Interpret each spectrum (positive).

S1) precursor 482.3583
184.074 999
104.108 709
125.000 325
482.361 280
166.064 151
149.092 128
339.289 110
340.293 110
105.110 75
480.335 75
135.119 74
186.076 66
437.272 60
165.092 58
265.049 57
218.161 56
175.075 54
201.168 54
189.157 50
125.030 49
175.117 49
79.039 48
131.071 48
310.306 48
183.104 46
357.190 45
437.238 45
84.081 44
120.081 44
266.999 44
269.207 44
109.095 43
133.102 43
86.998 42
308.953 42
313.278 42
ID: Probably LPC O-16:0, C24H52NO6P, as [M+H]+. This scan alone may not settle the call. Confidence 0.70. Retention 3.7 min.
Assigned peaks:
  79.039 C2H7O3+
  84.081 C5H10N+
  104.108 C5H14NO+
  120.081 C8H10N+
  125.000 C2H6O4P+
  131.071 C6H11O3+
  133.102 C10H13+
  165.092 C10H13O2+
  175.075 C11H11O2+
  184.074 C5H15NO4P+
  339.289 C21H39O3+
  482.361 precursor

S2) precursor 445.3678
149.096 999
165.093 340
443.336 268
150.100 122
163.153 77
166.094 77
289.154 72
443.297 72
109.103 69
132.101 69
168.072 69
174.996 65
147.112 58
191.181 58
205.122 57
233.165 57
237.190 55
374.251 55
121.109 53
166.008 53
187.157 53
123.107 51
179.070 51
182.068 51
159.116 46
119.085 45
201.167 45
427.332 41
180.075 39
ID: Best ion formula, uncertain: C29H49O3+. Confidence 0.79. Retention 4.9 min.
Assigned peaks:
  119.085 C9H11+
  149.096 C10H13O+
  159.116 C12H15+
  179.070 C10H11O3+
  191.181 C14H23+
  205.122 C13H17O2+

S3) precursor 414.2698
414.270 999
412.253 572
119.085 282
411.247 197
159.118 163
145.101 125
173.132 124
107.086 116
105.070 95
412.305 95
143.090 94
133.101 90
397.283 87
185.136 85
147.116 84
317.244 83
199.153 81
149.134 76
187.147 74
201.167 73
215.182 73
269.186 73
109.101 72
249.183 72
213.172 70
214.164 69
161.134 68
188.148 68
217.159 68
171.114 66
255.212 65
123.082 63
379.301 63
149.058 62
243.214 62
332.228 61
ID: Best ion formula, uncertain: C24H38NaO4+. What was isolated is the M+1 isotope of that ion. Retention 3.0 min.

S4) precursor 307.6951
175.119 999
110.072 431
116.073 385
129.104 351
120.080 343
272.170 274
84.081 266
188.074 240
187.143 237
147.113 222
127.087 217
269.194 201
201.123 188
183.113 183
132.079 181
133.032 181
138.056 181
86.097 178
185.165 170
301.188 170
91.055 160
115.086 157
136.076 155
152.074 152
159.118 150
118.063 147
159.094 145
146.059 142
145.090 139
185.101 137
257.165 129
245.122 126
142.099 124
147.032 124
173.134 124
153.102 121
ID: Fragments with one fitting formula: 91.055 C7H7+, 86.097 C5H12N+, 84.081 C5H10N+. Possible markers: 91.055 (benzyl or tropylium), 86.097 (leucine or isoleucine immonium), 84.081 (lysine or pipecolate immonium). No confident formula. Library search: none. Retention 1.8 min.

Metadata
Source: Mus musculus
Instrument: impact
Run details: genotype: ApoE knockout; material: feces
Data set: ApoE-Knockout Mice Hypoxia Antibiotics
